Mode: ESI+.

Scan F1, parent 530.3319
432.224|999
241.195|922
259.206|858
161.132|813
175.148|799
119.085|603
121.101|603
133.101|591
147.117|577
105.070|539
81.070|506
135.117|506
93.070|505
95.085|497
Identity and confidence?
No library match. Formula: undetermined. Small ions: 161.132 C12H17+, 147.117 C11H15+, 135.117 C10H15+, 121.101 C9H13+, 119.085 C9H11+, 105.070 C8H9+, 95.085 C7H11+, 93.070 C7H9+, 81.070 C6H9+. RT = 9.8 min

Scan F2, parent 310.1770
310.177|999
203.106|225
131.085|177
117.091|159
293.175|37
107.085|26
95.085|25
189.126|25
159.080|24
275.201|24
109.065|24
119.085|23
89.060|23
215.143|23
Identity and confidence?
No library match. Formula: undetermined. Small ions: 131.085 C10H11+, 119.085 C9H11+, 117.091 C6H13O2+, 109.065 C7H9O+, 107.085 C8H11+, 95.085 C7H11+, 89.060 C4H9O2+. RT = 9.8 min

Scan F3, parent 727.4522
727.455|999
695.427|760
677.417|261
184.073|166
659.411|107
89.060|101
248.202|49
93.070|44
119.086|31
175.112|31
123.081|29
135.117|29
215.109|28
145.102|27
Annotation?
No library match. Formula: undetermined. Small ions: 93.070 C7H9+, 89.060 C4H9O2+. RT = 9.9 min

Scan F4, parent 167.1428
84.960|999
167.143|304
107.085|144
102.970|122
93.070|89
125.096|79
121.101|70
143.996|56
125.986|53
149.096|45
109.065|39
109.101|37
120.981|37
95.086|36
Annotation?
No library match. Formula: undetermined. Small ions: 125.096 C8H13O+, 121.101 C9H13+, 107.085 C8H11+, 93.070 C7H9+. RT = 9.9 min

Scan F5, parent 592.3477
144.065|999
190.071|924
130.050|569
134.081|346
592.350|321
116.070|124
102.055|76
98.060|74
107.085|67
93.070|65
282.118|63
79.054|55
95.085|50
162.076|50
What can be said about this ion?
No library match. Formula: undetermined. Small ions: 162.076 C6H12NO4+, 144.065 C6H10NO3+, 134.081 C5H12NO3+, 130.050 C5H8NO3+, 116.070 C5H10NO2+, 107.085 C8H11+, 102.055 C4H8NO2+, 98.060 C5H8NO+, 95.085 C7H11+, 93.070 C7H9+, 79.054 C6H7+. RT = 10.0 min

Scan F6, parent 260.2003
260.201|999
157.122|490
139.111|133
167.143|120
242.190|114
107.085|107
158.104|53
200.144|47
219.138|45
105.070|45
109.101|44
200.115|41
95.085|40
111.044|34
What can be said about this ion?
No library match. Formula: undetermined. Small ions: 167.143 C11H19O+, 139.111 C9H15O+, 109.101 C8H13+, 107.085 C8H11+, 105.070 C8H9+, 95.085 C7H11+. RT = 10.1 min

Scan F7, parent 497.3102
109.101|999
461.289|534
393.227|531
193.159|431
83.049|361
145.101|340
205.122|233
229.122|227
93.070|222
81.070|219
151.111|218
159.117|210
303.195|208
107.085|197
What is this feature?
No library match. Formula: undetermined. Small ions: 159.117 C12H15+, 151.111 C10H15O+, 109.101 C8H13+, 107.085 C8H11+, 93.070 C7H9+, 83.049 C5H7O+, 81.070 C6H9+. RT = 10.3 min

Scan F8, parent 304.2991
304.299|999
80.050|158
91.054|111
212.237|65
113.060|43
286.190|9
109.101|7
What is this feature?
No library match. Formula: undetermined. Small ions: 91.054 C7H7+, 80.050 C5H6N+. RT = 10.3 min

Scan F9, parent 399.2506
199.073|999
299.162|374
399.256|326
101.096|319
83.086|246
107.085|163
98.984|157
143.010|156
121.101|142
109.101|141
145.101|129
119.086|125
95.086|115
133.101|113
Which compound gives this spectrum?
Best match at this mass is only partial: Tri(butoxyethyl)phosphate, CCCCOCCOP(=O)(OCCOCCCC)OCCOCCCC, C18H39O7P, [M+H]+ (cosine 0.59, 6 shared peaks). Formula: undetermined. Small ions: 121.101 C9H13+, 119.086 C9H11+, 109.101 C8H13+, 107.085 C8H11+, 101.096 C6H13O+, 95.086 C7H11+, 83.086 C6H11+. RT = 10.5 min

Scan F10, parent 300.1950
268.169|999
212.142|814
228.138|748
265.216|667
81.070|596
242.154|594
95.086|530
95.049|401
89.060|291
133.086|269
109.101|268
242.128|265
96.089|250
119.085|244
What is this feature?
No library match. Formula: undetermined. Small ions: 119.085 C9H11+, 109.101 C8H13+, 95.086 C7H11+, 95.049 C6H7O+, 89.060 C4H9O2+, 81.070 C6H9+. RT = 10.5 min

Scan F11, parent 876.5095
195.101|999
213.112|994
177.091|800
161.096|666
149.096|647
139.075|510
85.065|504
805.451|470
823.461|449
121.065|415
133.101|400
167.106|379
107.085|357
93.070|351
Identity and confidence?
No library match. Formula: undetermined. Small ions: 167.106 C10H15O2+, 149.096 C10H13O+, 139.075 C8H11O2+, 121.065 C8H9O+, 107.085 C8H11+, 93.070 C7H9+, 85.065 C5H9O+. RT = 10.6 min

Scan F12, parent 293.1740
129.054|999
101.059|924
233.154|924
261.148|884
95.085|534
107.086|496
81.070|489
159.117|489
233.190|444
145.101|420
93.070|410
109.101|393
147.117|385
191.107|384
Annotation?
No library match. Formula: undetermined. Small ions: 159.117 C12H15+, 147.117 C11H15+, 129.054 C6H9O3+, 109.101 C8H13+, 107.086 C8H11+, 101.059 C5H9O2+, 95.085 C7H11+, 93.070 C7H9+, 81.070 C6H9+. RT = 10.6 min

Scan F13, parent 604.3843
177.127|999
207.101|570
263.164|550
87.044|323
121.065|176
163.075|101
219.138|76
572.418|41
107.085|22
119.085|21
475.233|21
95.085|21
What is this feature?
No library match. Formula: undetermined. Small ions: 121.065 C8H9O+, 87.044 C4H7O2+. RT = 10.7 min

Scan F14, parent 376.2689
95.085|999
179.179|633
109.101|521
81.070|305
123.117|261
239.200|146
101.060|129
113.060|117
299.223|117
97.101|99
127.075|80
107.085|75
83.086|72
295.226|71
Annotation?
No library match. Formula: undetermined. Small ions: 127.075 C7H11O2+, 123.117 C9H15+, 113.060 C6H9O2+, 109.101 C8H13+, 107.085 C8H11+, 101.060 C5H9O2+, 97.101 C7H13+, 95.085 C7H11+, 83.086 C6H11+, 81.070 C6H9+. RT = 10.7 min

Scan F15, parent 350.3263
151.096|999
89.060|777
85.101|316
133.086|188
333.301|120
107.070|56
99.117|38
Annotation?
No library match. Formula: undetermined. Small ions: 151.096 C6H15O4+, 107.070 C4H11O3+, 89.060 C4H9O2+, 85.101 C6H13+. RT = 10.9 min

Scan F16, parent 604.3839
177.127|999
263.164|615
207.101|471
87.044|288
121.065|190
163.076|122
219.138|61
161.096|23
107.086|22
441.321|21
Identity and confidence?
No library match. Formula: undetermined. Small ions: 121.065 C8H9O+, 87.044 C4H7O2+. RT = 11.0 min

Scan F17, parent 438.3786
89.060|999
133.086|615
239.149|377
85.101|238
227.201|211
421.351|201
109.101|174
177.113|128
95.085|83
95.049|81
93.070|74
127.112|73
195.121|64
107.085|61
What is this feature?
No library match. Formula: undetermined. Small ions: 127.112 C8H15O+, 109.101 C8H13+, 107.085 C8H11+, 95.085 C7H11+, 95.049 C6H7O+, 93.070 C7H9+, 89.060 C4H9O2+, 85.101 C6H13+. RT = 11.0 min

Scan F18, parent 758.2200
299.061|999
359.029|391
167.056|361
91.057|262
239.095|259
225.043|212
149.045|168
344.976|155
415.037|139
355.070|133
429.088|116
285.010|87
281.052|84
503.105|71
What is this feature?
Likely siloxane background ion. RT = 11.0 min

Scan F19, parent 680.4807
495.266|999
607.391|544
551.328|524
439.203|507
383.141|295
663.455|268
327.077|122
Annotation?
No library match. Formula: undetermined. RT = 11.0 min

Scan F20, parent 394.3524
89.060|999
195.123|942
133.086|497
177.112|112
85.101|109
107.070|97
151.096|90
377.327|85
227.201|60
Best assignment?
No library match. Formula: undetermined. Small ions: 151.096 C6H15O4+, 107.070 C4H11O3+, 89.060 C4H9O2+, 85.101 C6H13+. RT = 11.1 min

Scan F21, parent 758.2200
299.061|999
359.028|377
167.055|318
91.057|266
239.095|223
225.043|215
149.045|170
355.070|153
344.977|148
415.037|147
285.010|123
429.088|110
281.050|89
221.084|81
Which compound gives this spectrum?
Likely siloxane background ion. RT = 11.1 min

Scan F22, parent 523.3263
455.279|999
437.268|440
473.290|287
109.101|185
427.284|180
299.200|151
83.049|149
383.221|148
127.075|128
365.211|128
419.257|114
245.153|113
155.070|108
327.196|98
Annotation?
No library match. Formula: undetermined. Small ions: 155.070 C8H11O3+, 127.075 C7H11O2+, 109.101 C8H13+, 83.049 C5H7O+. RT = 11.1 min

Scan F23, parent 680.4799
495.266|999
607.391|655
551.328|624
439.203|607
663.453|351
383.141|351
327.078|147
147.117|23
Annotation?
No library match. Formula: undetermined. RT = 11.1 min

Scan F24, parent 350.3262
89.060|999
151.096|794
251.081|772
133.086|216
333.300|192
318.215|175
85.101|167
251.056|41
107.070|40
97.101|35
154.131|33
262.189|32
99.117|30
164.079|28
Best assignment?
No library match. Formula: undetermined. Small ions: 151.096 C6H15O4+, 89.060 C4H9O2+, 85.101 C6H13+. RT = 11.1 min

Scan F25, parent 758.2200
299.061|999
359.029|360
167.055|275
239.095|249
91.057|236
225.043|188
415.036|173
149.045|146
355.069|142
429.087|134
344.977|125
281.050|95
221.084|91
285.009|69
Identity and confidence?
Likely siloxane background ion. RT = 11.2 min

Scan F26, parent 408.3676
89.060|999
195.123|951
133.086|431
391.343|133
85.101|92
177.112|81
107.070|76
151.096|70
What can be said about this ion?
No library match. Formula: undetermined. Small ions: 151.096 C6H15O4+, 107.070 C4H11O3+, 89.060 C4H9O2+, 85.101 C6H13+. RT = 11.2 min

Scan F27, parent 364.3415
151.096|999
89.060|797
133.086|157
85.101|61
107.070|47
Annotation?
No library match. Formula: undetermined. Small ions: 151.096 C6H15O4+, 89.060 C4H9O2+, 85.101 C6H13+. RT = 11.3 min

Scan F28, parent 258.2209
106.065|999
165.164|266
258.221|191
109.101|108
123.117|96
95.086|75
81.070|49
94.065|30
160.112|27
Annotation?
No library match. Formula: undetermined. Small ions: 165.164 C12H21+, 123.117 C9H15+, 109.101 C8H13+, 106.065 C7H8N+, 95.086 C7H11+. RT = 11.3 min

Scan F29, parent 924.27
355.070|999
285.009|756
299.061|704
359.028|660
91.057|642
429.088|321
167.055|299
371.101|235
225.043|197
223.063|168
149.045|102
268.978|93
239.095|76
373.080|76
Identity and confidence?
Likely siloxane background ion. RT = 11.4 min
